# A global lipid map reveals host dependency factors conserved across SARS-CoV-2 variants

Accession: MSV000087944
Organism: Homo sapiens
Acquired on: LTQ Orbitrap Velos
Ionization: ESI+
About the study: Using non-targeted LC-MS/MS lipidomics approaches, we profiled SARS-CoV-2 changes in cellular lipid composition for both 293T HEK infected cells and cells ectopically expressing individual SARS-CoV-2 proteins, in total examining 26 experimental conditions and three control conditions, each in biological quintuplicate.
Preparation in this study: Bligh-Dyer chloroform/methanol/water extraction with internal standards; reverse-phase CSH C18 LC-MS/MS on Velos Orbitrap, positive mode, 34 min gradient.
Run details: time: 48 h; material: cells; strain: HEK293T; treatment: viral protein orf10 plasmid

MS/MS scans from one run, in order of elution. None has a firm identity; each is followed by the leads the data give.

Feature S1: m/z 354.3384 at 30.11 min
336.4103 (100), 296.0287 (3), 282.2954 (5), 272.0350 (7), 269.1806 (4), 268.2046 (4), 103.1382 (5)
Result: The ion is C22H44NO2+. This scan alone may not settle the call. Much of the strong signal is not assigned to this ion.

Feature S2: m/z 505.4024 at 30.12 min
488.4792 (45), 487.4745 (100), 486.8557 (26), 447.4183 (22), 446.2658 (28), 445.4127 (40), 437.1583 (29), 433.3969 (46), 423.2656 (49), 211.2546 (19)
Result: Tentative composition C30H53N2O4+. This scan alone may not settle the call. Much of the strong signal is not assigned to this ion.

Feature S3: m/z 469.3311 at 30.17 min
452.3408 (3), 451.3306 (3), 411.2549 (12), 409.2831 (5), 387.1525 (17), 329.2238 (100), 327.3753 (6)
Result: Tentative composition C28H46NaO4+. This scan alone may not settle the call.
